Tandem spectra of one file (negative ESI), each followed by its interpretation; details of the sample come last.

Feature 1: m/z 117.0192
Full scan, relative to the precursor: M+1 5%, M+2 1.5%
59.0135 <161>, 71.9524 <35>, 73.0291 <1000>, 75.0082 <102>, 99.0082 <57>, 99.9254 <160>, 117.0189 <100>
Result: [M-H]- of C4H6O4; best candidate, uncertain: Succinic acid, O=C(O)CCC(=O)O. Estimated probability 0.63. Observed at 2.2 min. Energy setting: 35.
Chance of each structure for C4H6O4 [M-H]-: Succinic acid, O=C(O)CCC(=O)O, p=0.63; other, p=0.37
Fragment ions: 117.0189 = C4H5O4- precursor; 99.0082 = C4H3O3- (H2O lost); 75.0082 = C2H3O3- (C2H2O lost); 73.0291 = C3H5O2- (CO2 lost); 59.0135 = C2H3O2- (C2H2O2 lost)

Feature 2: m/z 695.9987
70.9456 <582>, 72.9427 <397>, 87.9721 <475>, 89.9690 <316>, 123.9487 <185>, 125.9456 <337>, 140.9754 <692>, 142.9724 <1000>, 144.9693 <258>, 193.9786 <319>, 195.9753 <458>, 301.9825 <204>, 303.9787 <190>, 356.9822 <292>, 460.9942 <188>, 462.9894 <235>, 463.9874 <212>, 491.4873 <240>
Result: Reads as inorganic or metal-containing ion. Estimated probability 0.80. The spectrum may be mixed. Observed at 2.2 min. Energy setting: 35.

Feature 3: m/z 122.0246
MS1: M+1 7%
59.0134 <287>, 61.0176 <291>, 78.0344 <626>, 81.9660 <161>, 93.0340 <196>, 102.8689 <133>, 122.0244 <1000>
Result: Ion C6H4NO2-, likely [M-H]- of C6H5NO2; structure open. Observed at 2.2 min. Energy setting: 35.

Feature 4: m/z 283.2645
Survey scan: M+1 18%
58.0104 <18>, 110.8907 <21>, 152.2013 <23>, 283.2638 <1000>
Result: Best ion formula, uncertain: C18H35O2-. A better scan would help confirm this. Observed at 2.2 min. Energy setting: 35.

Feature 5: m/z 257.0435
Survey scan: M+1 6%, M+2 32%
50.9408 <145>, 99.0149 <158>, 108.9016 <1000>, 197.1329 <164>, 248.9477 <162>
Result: Reads as inorganic or metal-containing ion. Estimated probability 0.65. Observed at 2.2 min. Energy setting: 35.

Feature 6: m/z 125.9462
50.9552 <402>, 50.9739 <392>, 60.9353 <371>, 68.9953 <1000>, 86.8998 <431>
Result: Reads as inorganic or metal-containing ion. Estimated probability 0.65. Observed at 2.2 min. Energy setting: 35.

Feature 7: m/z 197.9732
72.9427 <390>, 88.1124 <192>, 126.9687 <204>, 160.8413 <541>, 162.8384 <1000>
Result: Reads as inorganic or metal-containing ion. Estimated probability 0.80. Observed at 2.2 min. Energy setting: 35.

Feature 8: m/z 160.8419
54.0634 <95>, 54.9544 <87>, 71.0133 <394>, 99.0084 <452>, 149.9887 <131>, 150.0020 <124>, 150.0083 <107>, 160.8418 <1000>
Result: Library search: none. No formula scored well. Observed at 2.2 min. Energy setting: 35.

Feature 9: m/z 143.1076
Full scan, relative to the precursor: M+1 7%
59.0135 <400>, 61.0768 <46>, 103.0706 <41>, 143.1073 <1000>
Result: Ion C8H15O2-, likely [M-H]- of C8H16O2; structure open. Estimated probability 0.78. Observed at 2.2 min. Energy setting: 35.
Chance of each structure for C8H16O2 [M-H]-: Hexyl acetate, CCCCCCOC(C)=O, p=0.25; other, p=0.75
Fragment ions: 143.1073 = C8H15O2- precursor; 59.0135 = C2H3O2- (C6H12 lost)

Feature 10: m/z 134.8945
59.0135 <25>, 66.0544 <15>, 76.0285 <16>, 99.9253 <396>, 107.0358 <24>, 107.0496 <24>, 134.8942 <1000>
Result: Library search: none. No formula scored well. Observed at 2.2 min. Energy setting: 35.

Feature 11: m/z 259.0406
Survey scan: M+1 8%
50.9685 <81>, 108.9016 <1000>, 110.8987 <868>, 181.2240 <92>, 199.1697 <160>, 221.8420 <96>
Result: Reads as inorganic or metal-containing ion. Estimated probability 0.80. Observed at 2.2 min. Energy setting: 35.

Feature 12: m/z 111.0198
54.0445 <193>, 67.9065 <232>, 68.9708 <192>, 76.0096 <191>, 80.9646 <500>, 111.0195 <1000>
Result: Reads as inorganic or metal-containing ion. Estimated probability 0.65. The spectrum may be mixed. Observed at 2.2 min. Energy setting: 35.

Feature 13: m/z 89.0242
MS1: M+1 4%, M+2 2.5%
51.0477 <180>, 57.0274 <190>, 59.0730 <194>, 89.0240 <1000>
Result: Best ion formula, uncertain: C3H5O3-. A better scan would help confirm this. Observed at 2.2 min. Energy setting: 35.

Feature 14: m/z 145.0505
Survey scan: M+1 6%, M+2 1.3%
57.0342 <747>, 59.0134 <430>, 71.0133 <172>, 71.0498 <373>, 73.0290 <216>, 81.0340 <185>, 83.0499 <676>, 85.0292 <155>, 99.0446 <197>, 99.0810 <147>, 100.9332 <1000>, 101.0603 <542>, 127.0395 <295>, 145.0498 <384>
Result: The ion is C6H9O4-. Estimated probability 1.00. Observed at 2.2 min. Energy setting: 35.
Fragment ions: 145.0498 = C6H9O4- precursor; 127.0395 = C6H7O3- (H2O lost); 101.0603 = C5H9O2- (CO2 lost); 99.0446 = C5H7O2- (CH2O2 lost); 85.0292 = C4H5O2- (C2H4O2 lost); 83.0499 = C5H7O- (CH2O3 lost); 81.0340 = C5H5O- (CH2O2 + H2O lost); 73.0290 = C3H5O2- (C3H4O2 lost); 71.0498 = C4H7O- (C2H2O3 lost); 71.0133 = C3H3O2- (C3H6O2 lost); 59.0134 = C2H3O2- (C4H6O2 lost); 57.0342 = C3H5O- (C3H4O3 lost)

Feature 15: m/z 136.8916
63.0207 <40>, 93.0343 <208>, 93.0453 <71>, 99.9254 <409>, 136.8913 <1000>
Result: Reads as inorganic or metal-containing ion. A better scan would help confirm this. Estimated probability 0.78. Observed at 2.2 min. Energy setting: 35.

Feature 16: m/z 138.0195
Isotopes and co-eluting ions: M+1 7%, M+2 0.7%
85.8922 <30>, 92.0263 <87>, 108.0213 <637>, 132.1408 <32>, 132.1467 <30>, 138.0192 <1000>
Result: Ion C6H4NO3-, likely [M-H]- of C6H5NO3; structure open. Observed at 2.2 min. Energy setting: 35.

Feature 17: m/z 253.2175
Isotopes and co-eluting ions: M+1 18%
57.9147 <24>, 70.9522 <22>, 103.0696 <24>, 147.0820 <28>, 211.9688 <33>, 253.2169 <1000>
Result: Best ion formula, uncertain: C16H29O2-. A better scan would help confirm this. Observed at 2.3 min. Energy setting: 35.

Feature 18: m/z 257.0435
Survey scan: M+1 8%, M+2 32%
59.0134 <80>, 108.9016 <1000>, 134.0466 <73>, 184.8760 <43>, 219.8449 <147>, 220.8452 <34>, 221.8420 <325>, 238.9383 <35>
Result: Reads as inorganic or metal-containing ion. Estimated probability 0.80. Observed at 2.3 min. Energy setting: 35.

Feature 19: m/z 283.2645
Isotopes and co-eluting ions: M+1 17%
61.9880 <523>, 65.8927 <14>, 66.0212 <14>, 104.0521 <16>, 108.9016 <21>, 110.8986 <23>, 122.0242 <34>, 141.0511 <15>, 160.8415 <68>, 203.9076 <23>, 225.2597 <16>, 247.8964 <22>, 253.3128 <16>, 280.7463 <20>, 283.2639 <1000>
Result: Best ion formula, uncertain: C18H35O2-. Observed at 2.3 min. Energy setting: 35.

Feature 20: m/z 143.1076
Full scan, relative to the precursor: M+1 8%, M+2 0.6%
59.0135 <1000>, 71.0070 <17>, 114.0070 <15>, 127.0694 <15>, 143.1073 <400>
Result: Ion C8H15O2-, likely [M-H]- of C8H16O2; structure open. A better scan would help confirm this. Estimated probability 0.75. Observed at 2.3 min. Energy setting: 35.
Chance of each structure for C8H16O2 [M-H]-: Hexyl acetate, CCCCCCOC(C)=O, p=0.22; other, p=0.78
Fragment ions: 143.1073 = C8H15O2- precursor; 59.0135 = C2H3O2- (C6H12 lost)

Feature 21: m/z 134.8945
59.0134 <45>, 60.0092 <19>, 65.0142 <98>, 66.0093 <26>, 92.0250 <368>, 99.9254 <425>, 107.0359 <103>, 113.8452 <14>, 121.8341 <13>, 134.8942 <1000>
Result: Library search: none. No formula scored well. Observed at 2.3 min. Energy setting: 35.

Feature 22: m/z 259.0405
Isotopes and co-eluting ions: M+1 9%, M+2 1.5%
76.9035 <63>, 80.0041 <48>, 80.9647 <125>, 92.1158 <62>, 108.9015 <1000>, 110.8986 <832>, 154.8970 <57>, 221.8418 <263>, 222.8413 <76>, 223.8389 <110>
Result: Reads as inorganic or metal-containing ion. Estimated probability 0.80. Observed at 2.3 min. Energy setting: 35.

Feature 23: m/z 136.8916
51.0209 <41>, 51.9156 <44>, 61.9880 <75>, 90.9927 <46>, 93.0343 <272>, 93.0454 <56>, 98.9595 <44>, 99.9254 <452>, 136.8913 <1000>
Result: Reads as inorganic or metal-containing ion. A better scan would help confirm this. Estimated probability 0.78. Observed at 2.3 min. Energy setting: 35.

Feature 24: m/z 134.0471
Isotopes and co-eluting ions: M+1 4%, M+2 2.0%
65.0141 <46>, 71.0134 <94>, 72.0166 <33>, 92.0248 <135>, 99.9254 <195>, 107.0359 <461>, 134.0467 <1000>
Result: Likely Adenine, Nc1nc[nH]c2ncnc1-2 (C5H5N5, [M-H]-). Estimated probability 0.74. Observed at 2.3 min. Energy setting: 35.
Chance of each structure for C5H5N5 [M-H]-: Adenine, Nc1nc[nH]c2ncnc1-2, p=0.74; other, p=0.26
Fragment ions: 134.0467 = C5H4N5- precursor; 107.0359 = C4H3N4- (HCN lost); 92.0248 = C4H2N3- (CH2N2 lost); 65.0141 = C3HN2- (C2H3N3 lost)

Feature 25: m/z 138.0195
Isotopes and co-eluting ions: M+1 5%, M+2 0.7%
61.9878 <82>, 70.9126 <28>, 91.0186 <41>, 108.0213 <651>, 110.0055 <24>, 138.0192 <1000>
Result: The ion is C6H4NO3-. Observed at 2.3 min. Energy setting: 35.

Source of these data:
Sample origin: Vibrio cholerae
MS platform: Thermo Fusion Orbitrap
Method: hilic neg
Material: bacterial cells
Strain: N16961 background
Sample: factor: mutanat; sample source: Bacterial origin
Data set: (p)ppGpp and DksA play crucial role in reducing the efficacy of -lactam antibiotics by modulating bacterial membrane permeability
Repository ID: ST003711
